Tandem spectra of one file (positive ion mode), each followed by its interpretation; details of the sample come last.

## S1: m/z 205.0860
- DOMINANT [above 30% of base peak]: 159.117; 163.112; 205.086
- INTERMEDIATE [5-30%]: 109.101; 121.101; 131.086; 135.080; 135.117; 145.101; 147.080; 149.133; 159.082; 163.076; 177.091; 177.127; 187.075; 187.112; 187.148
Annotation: Best ion formula, uncertain: C12H13O3+. This scan alone may not settle the call. It comes off at 713 s.

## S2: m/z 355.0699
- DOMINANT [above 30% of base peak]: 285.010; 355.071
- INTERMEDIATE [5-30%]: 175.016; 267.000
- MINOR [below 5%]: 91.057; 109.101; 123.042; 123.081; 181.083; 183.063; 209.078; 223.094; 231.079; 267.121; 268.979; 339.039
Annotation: Reads as siloxane background ion. It comes off at 686 s.

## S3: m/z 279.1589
- DOMINANT [above 30% of base peak]: 149.024 [C8H5O3+ (loss of C8H18O)]; 279.158 [precursor]
- INTERMEDIATE [5-30%]: 109.101 [C8H13+ (loss of C8H10O4)]; 123.117 [C9H15+ (loss of C7H8O4)]; 137.096 [C9H13O+ (loss of C7H10O3)]; 191.105; 261.185; 261.221
- MINOR [below 5%]: 121.102 [C9H13+ (loss of C7H10O4)]; 123.082 [C8H11O+ (loss of C8H12O3)]; 149.133 [C11H17+ (loss of C5H6O4)]; 151.113 [C10H15O+ (loss of C6H8O3)]; 163.113 [C11H15O+ (loss of C5H8O3)]; 193.159 [C13H21O+ (loss of C3H2O3)]; 203.180; 221.117; 243.136; 261.147
Annotation: Likely formula C16H22O4 ([M+H]+, ion C16H23O4+). It comes off at 687 s.
Chance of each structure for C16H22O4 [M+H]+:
- 0.30 Dibutyl phthalate, CCCCOC(=O)c1ccccc1C(=O)OCCCC
- 0.07 Diisobutyl phthalate, CC(C)COC(=O)c1ccccc1C(=O)OCC(C)C
- 0.06 Octyl hydrogen phthalate, CCCCCCCCOC(=O)c1ccccc1C(=O)O
- 0.06 Di-tert-butyl phthalate, CC(C)(C)OC(=O)c1ccccc1C(=O)OC(C)(C)C
- 0.04 MEHP, CCCCC(CC)COC(=O)c1ccccc1C(=O)O
- 0.47 none of these

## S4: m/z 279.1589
- DOMINANT [above 30% of base peak]: 149.024 [C8H5O3+ (loss of C8H18O)]; 279.157 [precursor]
- INTERMEDIATE [5-30%]: 123.081 [C8H11O+ (loss of C8H12O3)]; 137.097 [C9H13O+ (loss of C7H10O3)]; 191.106 [C12H15O2+ (loss of C4H8O2)]; 261.222
- MINOR [below 5%]: 95.031; 109.065; 109.101; 121.101; 123.118; 144.118; 149.132; 151.111; 151.148; 177.127; 233.115; 261.149
Annotation: Likely formula C16H22O4 ([M+H]+, ion C16H23O4+). It comes off at 709 s.
Chance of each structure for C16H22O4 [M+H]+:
- 0.30 Dibutyl phthalate, CCCCOC(=O)c1ccccc1C(=O)OCCCC
- 0.07 Diisobutyl phthalate, CC(C)COC(=O)c1ccccc1C(=O)OCC(C)C
- 0.05 MEHP, CCCCC(CC)COC(=O)c1ccccc1C(=O)O
- 0.58 none of these

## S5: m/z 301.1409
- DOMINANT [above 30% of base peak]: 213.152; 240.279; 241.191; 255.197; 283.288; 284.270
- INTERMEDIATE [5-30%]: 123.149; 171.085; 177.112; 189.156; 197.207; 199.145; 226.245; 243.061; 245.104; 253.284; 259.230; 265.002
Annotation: Best ion formula, uncertain: C16H22NaO4+. Much of the strong signal is not assigned to this ion. It comes off at 703 s.

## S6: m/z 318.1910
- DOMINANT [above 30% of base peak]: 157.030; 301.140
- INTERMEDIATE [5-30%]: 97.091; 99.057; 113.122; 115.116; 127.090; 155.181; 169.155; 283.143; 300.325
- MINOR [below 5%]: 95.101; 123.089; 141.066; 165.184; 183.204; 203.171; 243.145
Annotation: Ion formula C15H28NO6+; adduct and structure open. This scan alone may not settle the call. Much of the strong signal is not assigned to this ion. It comes off at 708 s.

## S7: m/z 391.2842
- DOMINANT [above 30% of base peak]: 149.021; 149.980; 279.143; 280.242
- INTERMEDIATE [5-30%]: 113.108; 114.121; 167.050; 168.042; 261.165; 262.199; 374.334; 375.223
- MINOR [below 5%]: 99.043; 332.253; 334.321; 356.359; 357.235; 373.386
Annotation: Best ion formula, uncertain: C24H39O4+. Much of the strong signal is not assigned to this ion. It comes off at 699 s.

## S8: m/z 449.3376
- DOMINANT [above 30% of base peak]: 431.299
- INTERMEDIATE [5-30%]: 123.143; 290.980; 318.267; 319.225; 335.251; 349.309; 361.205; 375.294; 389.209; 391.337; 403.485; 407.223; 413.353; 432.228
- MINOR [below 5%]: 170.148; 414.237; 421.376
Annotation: Best ion formula, uncertain: C26H45N2O4+. This scan alone may not settle the call. It comes off at 707 s.

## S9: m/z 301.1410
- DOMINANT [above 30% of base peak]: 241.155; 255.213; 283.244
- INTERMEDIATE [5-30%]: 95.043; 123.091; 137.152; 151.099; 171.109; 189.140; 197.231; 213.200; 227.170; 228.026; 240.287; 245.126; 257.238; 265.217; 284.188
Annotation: Ion formula C16H22NaO4+; adduct and structure open. This ion alone may not settle the call. Much of the strong signal is not assigned to this ion. It comes off at 692 s.

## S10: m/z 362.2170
- DOMINANT [above 30% of base peak]: 97.065 [C6H9O+]; 99.044 [C5H7O2+]; 101.059 [C5H9O2+]; 111.080 [C7H11O+]; 113.060 [C6H9O2+]; 115.076 [C6H11O2+]
- INTERMEDIATE [5-30%]: 95.085 [C7H11+]; 119.086 [C9H11+]; 120.089; 123.080 [C8H11O+]; 131.070 [C6H11O3+]; 157.086 [C8H13O3+]; 344.184 [C17H28O7+•]; 359.071
Annotation: Likely formula C17H28O7 ([M+NH4]+, ion C17H32NO7+). It comes off at 688 s.

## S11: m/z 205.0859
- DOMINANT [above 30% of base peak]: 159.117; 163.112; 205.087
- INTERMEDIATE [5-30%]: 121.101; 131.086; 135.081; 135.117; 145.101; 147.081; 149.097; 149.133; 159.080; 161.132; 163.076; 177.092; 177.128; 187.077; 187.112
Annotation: Best ion formula, uncertain: C12H13O3+. This scan alone may not settle the call. It comes off at 691 s.

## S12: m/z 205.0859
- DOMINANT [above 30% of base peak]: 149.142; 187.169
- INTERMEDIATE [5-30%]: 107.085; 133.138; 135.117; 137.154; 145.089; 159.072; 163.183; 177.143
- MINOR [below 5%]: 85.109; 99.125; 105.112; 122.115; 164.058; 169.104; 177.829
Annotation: Best ion formula, uncertain: C12H13O3+. This scan alone may not settle the call. Much of the strong signal is not assigned to this ion. It comes off at 692 s.

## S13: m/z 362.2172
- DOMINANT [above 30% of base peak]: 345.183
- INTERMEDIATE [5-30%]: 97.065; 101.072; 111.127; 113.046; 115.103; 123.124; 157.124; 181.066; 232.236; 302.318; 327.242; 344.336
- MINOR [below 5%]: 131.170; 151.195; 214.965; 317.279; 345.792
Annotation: Best ion formula, uncertain: C17H32NO7+. This scan alone may not settle the call. Much of the strong signal is not assigned to this ion. It comes off at 712 s.

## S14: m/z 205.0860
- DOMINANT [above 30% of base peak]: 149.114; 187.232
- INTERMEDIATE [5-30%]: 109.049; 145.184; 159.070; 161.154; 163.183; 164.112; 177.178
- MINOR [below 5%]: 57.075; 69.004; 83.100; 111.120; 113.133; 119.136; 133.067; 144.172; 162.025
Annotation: Best ion formula, uncertain: C12H13O3+. This scan alone may not settle the call. Much of the strong signal is not assigned to this ion. It comes off at 703 s.

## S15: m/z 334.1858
- DOMINANT [above 30% of base peak]: 97.065 [C6H9O+]; 99.044 [C5H7O2+]; 101.059 [C5H9O2+]; 109.065 [C7H9O+]; 111.081 [C7H11O+]; 113.060 [C6H9O2+]; 115.075 [C6H11O2+]; 119.086 [C9H11+]; 169.085 [C9H13O3+ (loss of C6H15NO4)]; 316.194; 316.226
- INTERMEDIATE [5-30%]: 95.085 [C7H11+]; 120.088; 141.169; 174.208; 215.130 [C14H17NO+•]; 224.282; 260.955
Annotation: Best ion formula, uncertain: C15H28NO7+. This scan alone may not settle the call. It comes off at 692 s.

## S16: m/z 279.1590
- DOMINANT [above 30% of base peak]: 149.024 [C8H5O3+ (loss of C8H18O)]; 279.157 [precursor]
- INTERMEDIATE [5-30%]: 137.096 [C9H13O+ (loss of C7H10O3)]; 191.106; 261.219
- MINOR [below 5%]: 95.085; 109.064; 123.117 [C9H15+ (loss of C7H8O4)]; 139.112; 163.148; 173.132 [C13H17+ (loss of C3H6O4)]; 193.158 [C13H21O+ (loss of C3H2O3)]; 225.075; 243.140; 255.827; 261.109; 261.148; 261.187
Annotation: Likely formula C16H22O4 ([M+H]+, ion C16H23O4+). It comes off at 698 s.
Chance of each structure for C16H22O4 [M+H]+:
- 0.30 Dibutyl phthalate, CCCCOC(=O)c1ccccc1C(=O)OCCCC
- 0.07 Diisobutyl phthalate, CC(C)COC(=O)c1ccccc1C(=O)OCC(C)C
- 0.05 MEHP, CCCCC(CC)COC(=O)c1ccccc1C(=O)O
- 0.58 none of these

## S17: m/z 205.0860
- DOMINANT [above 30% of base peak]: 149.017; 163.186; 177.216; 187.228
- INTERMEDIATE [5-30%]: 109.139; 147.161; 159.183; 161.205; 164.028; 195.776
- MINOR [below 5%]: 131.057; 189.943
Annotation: Best ion formula, uncertain: C12H13O3+. This scan alone may not settle the call. Much of the strong signal is not assigned to this ion. It comes off at 714 s.

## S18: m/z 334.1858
- DOMINANT [above 30% of base peak]: 97.065 [C6H9O+]; 99.044 [C5H7O2+]; 101.060 [C5H9O2+]; 109.065 [C7H9O+]; 113.060 [C6H9O2+]; 115.076 [C6H11O2+]; 131.070 [C6H11O3+]; 169.086 [C9H13O3+ (loss of C6H15NO4)]; 274.181; 316.189
- INTERMEDIATE [5-30%]: 116.992; 119.085 [C9H11+]; 120.089; 157.087 [C8H13O3+ (loss of C7H15NO4)]; 241.817; 245.972; 310.275; 316.232
Annotation: Likely formula C15H24O7 ([M+NH4]+, ion C15H28NO7+). This scan alone may not settle the call. It comes off at 704 s.

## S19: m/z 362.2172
- DOMINANT [above 30% of base peak]: 97.065 [C6H9O+]; 99.044 [C5H7O2+]; 101.059 [C5H9O2+]; 113.060 [C6H9O2+]; 123.081 [C8H11O+]
- INTERMEDIATE [5-30%]: 95.086 [C7H11+]; 111.081 [C7H11O+]; 115.075 [C6H11O2+]; 119.086 [C9H11+]; 120.090; 121.100 [C9H13+]; 123.116 [C9H15+]; 131.070 [C6H11O3+]; 141.092 [C8H13O2+]; 143.020; 215.128 [C11H19O4+ (loss of C6H13NO3)]; 269.305; 344.267
Annotation: Likely formula C17H28O7 ([M+NH4]+, ion C17H32NO7+). It comes off at 700 s.

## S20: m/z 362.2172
- DOMINANT [above 30% of base peak]: 97.065 [C6H9O+]; 99.044 [C5H7O2+]; 113.060 [C6H9O2+]; 115.076 [C6H11O2+]; 123.080 [C8H11O+]
- INTERMEDIATE [5-30%]: 95.086 [C7H11+]; 101.060 [C5H9O2+]; 111.081 [C7H11O+]; 119.087 [C9H11+]; 120.089; 121.101 [C9H13+]; 131.071 [C6H11O3+]; 132.139; 137.097 [C9H13O+]; 153.897; 157.086 [C8H13O3+]; 173.827; 318.777
Annotation: Likely formula C17H28O7 ([M+NH4]+, ion C17H32NO7+). It comes off at 711 s.

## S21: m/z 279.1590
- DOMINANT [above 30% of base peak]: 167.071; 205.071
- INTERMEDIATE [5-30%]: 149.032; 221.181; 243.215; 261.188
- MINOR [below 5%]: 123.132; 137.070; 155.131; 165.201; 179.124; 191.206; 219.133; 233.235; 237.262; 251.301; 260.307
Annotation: Ion formula C16H23O4+; adduct and structure open. This scan alone may not settle the call. Much of the strong signal is not assigned to this ion. It comes off at 699 s.

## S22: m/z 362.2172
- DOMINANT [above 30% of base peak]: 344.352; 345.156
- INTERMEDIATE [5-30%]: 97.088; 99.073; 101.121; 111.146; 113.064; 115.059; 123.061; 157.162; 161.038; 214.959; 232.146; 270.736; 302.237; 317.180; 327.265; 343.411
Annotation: Ion formula C17H32NO7+; adduct and structure open. This scan alone may not settle the call. Much of the strong signal is not assigned to this ion. It comes off at 700 s.

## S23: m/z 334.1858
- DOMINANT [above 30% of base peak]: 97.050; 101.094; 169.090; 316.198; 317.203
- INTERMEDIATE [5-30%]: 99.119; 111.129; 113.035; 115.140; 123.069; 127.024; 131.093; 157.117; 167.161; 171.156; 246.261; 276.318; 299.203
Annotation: Ion formula C15H28NO7+; adduct and structure open. This scan alone may not settle the call. Much of the strong signal is not assigned to this ion. It comes off at 704 s.

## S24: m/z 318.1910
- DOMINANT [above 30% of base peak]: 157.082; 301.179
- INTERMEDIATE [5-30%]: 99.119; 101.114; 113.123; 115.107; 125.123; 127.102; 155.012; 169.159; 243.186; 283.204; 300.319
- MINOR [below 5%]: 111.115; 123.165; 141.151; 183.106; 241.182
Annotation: Ion formula C15H28NO6+; adduct and structure open. This scan alone may not settle the call. Much of the strong signal is not assigned to this ion. It comes off at 682 s.

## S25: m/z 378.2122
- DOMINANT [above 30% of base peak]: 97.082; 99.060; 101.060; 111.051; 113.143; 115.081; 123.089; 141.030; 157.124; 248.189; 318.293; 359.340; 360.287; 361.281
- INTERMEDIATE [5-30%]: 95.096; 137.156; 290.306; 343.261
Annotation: Fragments with one fitting formula: 101.060 C5H9O2+. Formula: undetermined. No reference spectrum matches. It comes off at 700 s.

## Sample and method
Species: Homo sapiens
Mass spectrometer: LTQ Orbitrap Velos
Preparation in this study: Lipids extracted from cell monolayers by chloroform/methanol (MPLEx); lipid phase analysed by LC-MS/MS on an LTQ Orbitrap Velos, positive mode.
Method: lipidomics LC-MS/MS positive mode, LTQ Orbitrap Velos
Extract: chloroform/methanol lipid phase (MPLEx)
Time: 48 h
Material: hepatocarcinoma cell line cells
Treatment: mock infection (no virus)
Study: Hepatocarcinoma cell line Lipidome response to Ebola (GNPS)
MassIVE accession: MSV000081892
